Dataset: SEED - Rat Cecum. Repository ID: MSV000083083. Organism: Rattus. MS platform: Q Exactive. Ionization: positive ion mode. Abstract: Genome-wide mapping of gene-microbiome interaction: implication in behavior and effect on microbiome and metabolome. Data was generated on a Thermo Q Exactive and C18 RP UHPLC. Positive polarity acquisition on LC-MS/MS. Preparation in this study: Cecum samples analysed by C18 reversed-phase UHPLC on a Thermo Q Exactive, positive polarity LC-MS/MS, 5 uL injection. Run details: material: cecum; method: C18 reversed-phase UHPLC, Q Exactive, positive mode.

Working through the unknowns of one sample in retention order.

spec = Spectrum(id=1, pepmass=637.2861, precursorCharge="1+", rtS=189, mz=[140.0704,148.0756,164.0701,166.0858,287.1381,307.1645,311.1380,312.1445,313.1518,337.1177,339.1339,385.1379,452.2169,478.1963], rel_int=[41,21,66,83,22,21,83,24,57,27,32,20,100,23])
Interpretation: Best ion formula, uncertain: C33H41N4O9+. A better scan would help confirm this. (p = 0.70).
Fragment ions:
  m/z 140.0704 C7H10NO2+
  m/z 148.0756 C9H10NO+
  m/z 164.0701 C9H10NO2+
  m/z 166.0858 C9H12NO2+
  m/z 287.1381 C16H19N2O3+
  m/z 307.1645 C16H23N2O4+
  m/z 311.1380 C18H19N2O3+
  m/z 312.1445 C15H22NO6+
  m/z 313.1518 C15H23NO6+•
  m/z 337.1177 C19H17N2O4+
  m/z 339.1339 C19H19N2O4+
  m/z 385.1379 C20H21N2O6+
  m/z 452.2169 C25H30N3O5+
  m/z 478.1963 C26H28N3O6+

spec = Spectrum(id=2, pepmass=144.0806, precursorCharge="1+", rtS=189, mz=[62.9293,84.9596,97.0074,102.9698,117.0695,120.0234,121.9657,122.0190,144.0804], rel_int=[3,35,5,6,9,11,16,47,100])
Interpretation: The ion is C10H10N+. This ion alone may not settle the call. Much of the strong signal is not assigned to this ion.

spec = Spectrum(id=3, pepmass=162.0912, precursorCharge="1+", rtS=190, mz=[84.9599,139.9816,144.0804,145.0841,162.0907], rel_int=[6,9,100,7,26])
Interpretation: Likely Indole-3-ethanol, OCCc1c[nH]c2ccccc12 (C10H11NO, [M+H]+). Class: Indoles and derivatives. (p = 0.73).
Fragment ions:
  m/z 144.0804 C10H10N+ loss of H2O
  m/z 162.0907 C10H12NO+ (precursor)
Candidates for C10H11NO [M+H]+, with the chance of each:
  Indole-3-ethanol, OCCc1c[nH]c2ccccc12 0.73
  other 0.27

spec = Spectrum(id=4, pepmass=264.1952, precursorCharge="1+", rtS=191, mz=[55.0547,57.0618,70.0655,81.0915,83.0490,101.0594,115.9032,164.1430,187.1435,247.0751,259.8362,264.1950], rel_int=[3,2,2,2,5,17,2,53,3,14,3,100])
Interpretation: Best ion formula, uncertain: C16H26NO2+. (p = 0.74).
Fragment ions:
  m/z 55.0547 C4H7+
  m/z 70.0655 C4H8N+
  m/z 83.0490 C5H7O+
  m/z 101.0594 C5H9O2+
  m/z 164.1430 C11H18N+
  m/z 264.1950 C16H26NO2+ (precursor)

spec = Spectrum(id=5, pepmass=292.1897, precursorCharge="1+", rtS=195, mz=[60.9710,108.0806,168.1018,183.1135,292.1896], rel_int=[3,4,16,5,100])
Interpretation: Best ion formula, uncertain: C17H26NO3+. (p = 0.68).
Fragment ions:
  m/z 108.0806 C7H10N+
  m/z 168.1018 C9H14NO2+
  m/z 292.1896 C17H26NO3+ (precursor)

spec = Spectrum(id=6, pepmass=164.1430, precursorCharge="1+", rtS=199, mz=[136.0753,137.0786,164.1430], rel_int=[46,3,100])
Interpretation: The ion is C11H18N+.

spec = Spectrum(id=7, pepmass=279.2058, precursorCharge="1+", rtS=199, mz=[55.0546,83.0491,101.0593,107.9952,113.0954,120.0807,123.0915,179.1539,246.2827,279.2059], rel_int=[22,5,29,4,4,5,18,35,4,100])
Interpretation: Best ion formula, uncertain: C16H27N2O2+. (p = 0.87).
Fragment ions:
  m/z 55.0546 C4H7+
  m/z 83.0491 C5H7O+
  m/z 101.0593 C5H9O2+
  m/z 113.0954 C7H13O+
  m/z 120.0807 C8H10N+
  m/z 123.0915 C7H11N2+
  m/z 179.1539 C11H19N2+
  m/z 279.2059 C16H27N2O2+ (precursor)

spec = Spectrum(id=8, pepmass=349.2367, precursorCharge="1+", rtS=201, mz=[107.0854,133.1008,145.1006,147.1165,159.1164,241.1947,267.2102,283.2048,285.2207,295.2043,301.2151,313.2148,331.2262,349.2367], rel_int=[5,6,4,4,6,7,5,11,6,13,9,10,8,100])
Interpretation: Tentatively Alfadolone, CC12CC(=O)C3C(CCC4CC(O)CCC43C)C1CCC2C(=O)CO (C21H32O4, [M+H]+). Class: Steroids and steroid derivatives. (p = 0.61).
Fragment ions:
  m/z 107.0854 C8H11+
  m/z 133.1008 C10H13+
  m/z 145.1006 C11H13+
  m/z 147.1165 C11H15+
  m/z 159.1164 C12H15+
  m/z 241.1947 C18H25+
  m/z 267.2102 C20H27+ loss of CH6O4
  m/z 283.2048 C20H27O+ loss of CH6O3
  m/z 285.2207 C20H29O+ loss of CH2O2 + H2O
  m/z 295.2043 C21H27O+ loss of 3 H2O
  m/z 301.2151 C20H29O2+ loss of CH4O2
  m/z 313.2148 C21H29O2+ loss of 2 H2O
  m/z 331.2262 C21H31O3+ loss of H2O
  m/z 349.2367 C21H33O4+ (precursor)
Candidates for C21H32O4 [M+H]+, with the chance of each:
  Alfadolone, CC12CC(=O)C3C(CCC4CC(O)CCC43C)C1CCC2C(=O)CO 0.61
  CC(=O)C1(O)CCC2C3CCC4CC(O)CCC4(C)C3C(=O)CC21C 0.07
  CC12CCCCC1CCC1C2C2CC3(C(O)O2)C(C(=O)CO)CCC13 0.05
  CC12CCC(O)CC1CCC1C2C(=O)CC2(C)C1CCC(=O)C2(C)O 0.04
  other 0.23

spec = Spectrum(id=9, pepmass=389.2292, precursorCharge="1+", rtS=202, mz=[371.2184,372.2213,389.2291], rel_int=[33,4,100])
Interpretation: [M+Na]+ of C21H34O5; a weak lead is Arbaprostil, CCCCCC(C)(O)C=CC1C(O)CC(=O)C1CC=CCCCC(=O)O or something close to it. (p = 0.52).
Fragment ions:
  m/z 371.2184 C21H32NaO4+ loss of H2O
  m/z 389.2291 C21H34NaO5+ (precursor)
Candidates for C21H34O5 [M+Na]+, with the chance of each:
  Arbaprostil, CCCCCC(C)(O)C=CC1C(O)CC(=O)C1CC=CCCCC(=O)O 0.48
  15(R)-15-methyl Prostaglandin D2, CCCCCC(C)(O)C=CC1C(=O)CC(O)C1CC=CCCCC(=O)O 0.08
  CCCCC(C)C(O)C=CC1C(O)CC(=O)C1CC=CCCCC(=O)O 0.05
  other 0.39

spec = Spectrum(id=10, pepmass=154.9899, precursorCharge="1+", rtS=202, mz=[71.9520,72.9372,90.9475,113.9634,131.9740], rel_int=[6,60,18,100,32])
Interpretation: Reads as inorganic or metal-containing ion. (p = 0.80)

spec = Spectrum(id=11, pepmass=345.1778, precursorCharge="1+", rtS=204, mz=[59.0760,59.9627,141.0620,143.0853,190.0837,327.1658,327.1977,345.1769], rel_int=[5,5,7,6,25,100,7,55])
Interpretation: Best ion formula, uncertain: C17H26N2NaO4+. This ion alone may not settle the call.

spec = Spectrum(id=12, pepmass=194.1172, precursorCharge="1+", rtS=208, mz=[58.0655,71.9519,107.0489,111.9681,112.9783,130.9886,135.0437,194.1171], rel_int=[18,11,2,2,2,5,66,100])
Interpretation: Ion C11H16NO2+, likely [M]+ of C11H16NO2; structure open. (p = 0.80).
Fragment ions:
  m/z 58.0655 C3H8N+
  m/z 135.0437 C8H7O2+ loss of C3H9N
  m/z 194.1171 C11H16NO2+ (precursor)
Candidates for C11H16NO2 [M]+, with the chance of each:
  (4-carboxyphenyl)methyl-trimethylazanium, C[N+](C)(C)Cc1ccc(C(=O)O)cc1 0.48
  (3-carboxyphenyl)methyl-trimethylazanium, C[N+](C)(C)Cc1cccc(C(=O)O)c1 0.03
  other 0.49

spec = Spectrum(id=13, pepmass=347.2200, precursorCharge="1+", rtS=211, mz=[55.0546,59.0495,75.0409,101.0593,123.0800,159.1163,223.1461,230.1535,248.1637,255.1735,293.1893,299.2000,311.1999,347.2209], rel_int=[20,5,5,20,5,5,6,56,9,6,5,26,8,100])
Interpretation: Best ion formula, uncertain: C21H31O4+. (p = 0.64).
Fragment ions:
  m/z 55.0546 C4H7+
  m/z 59.0495 C3H7O+
  m/z 101.0593 C5H9O2+
  m/z 123.0800 C8H11O+
  m/z 159.1163 C12H15+
  m/z 255.1735 C18H23O+ loss of C3H8O3
  m/z 293.1893 C21H25O+ loss of 3 H2O
  m/z 299.2000 C20H27O2+ loss of CH4O2
  m/z 311.1999 C21H27O2+ loss of 2 H2O
  m/z 347.2209 C21H31O4+ (precursor)

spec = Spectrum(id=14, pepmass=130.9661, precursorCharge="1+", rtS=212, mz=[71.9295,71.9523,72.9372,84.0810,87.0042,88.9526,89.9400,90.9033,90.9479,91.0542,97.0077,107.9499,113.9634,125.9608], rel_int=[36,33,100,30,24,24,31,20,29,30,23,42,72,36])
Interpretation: Reads as inorganic or metal-containing ion. (p = 0.80)

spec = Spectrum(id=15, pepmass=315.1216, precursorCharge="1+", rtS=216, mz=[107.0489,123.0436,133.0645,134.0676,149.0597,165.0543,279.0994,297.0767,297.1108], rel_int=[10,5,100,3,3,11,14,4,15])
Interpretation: [M+H]+ of C18H18O5; a weak lead is 6-Hydroxyenterolactone, O=C1OCC(Cc2cccc(O)c2)C1Cc1cc(O)ccc1O or something close to it. Class: Furanoid lignans. (p = 0.52).
Fragment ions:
  m/z 107.0489 C7H7O+
  m/z 123.0436 C7H7O2+
  m/z 133.0645 C9H9O+
  m/z 165.0543 C9H9O3+
  m/z 297.1108 C18H17O4+ loss of H2O
Candidates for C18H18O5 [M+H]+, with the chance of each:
  5-Hydroxyenterolactone, O=C1OCC(Cc2cccc(O)c2)C1Cc1cc(O)cc(O)c1 0.26
  4'-Hydroxyenterolactone, O=C1OCC(Cc2ccc(O)c(O)c2)C1Cc1cccc(O)c1 0.10
  4-Hydroxyenterolactone, O=C1OCC(Cc2cccc(O)c2)C1Cc1ccc(O)c(O)c1 0.08
  6'-Hydroxyenterolactone, O=C1OCC(Cc2cc(O)ccc2O)C1Cc1cccc(O)c1 0.04
  6-Hydroxyenterolactone, O=C1OCC(Cc2cccc(O)c2)C1Cc1cc(O)ccc1O 0.04
  other 0.48
